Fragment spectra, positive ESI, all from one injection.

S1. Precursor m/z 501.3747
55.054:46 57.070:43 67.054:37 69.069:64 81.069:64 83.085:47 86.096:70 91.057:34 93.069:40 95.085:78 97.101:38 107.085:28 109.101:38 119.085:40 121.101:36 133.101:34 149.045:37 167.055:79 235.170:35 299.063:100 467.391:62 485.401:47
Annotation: Likely siloxane background ion. This scan alone may not settle the call. Elutes at 831 s.

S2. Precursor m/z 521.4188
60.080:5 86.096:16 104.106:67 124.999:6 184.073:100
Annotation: Small ions: 104.106 C5H14NO+, 86.096 C5H12N+, 60.080 C3H10N+. Commonly read as 104.106 (choline), though other structures fit. No confident formula. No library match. Elutes at 832 s.

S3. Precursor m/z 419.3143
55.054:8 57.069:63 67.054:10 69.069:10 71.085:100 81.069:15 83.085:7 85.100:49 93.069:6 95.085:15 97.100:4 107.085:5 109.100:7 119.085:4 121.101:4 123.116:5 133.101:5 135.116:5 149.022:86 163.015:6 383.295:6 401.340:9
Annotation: Likely formula C26H42O4 ([M+H]+, ion C26H43O4+). Likely class: Benzene and substituted derivatives. Elutes at 832 s.
Peak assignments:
55.054 C4H7+
57.069 C4H9+
67.054 C5H7+
69.069 C5H9+
71.085 C5H11+
81.069 C6H9+
83.085 C6H11+
85.100 C6H13+
93.069 C7H9+
95.085 C7H11+
97.100 C7H13+
107.085 C8H11+
109.100 C8H13+
119.085 C9H11+
121.101 C9H13+
123.116 C9H15+
133.101 C10H13+
135.116 C10H15+
149.022 C8H5O3+
Possible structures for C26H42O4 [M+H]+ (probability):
Diisononyl phthalate, CC(C)CCCCCCOC(=O)c1ccccc1C(=O)OCCCCCCC(C)C 0.30
Bis(3,5,5-trimethylhexyl) phthalate, CC(CCOC(=O)c1ccccc1C(=O)OCCC(C)CC(C)(C)C)CC(C)(C)C 0.04
not listed 0.66

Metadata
Source: Homo sapiens
Instrument: Orbitrap Fusion Lumos
Material: plasma (NIST RM 8231 suite)
Method: C18 HSS T3, positive mode
Group: suite 2 material C
Extract: cold ethanol protein precipitation
Study: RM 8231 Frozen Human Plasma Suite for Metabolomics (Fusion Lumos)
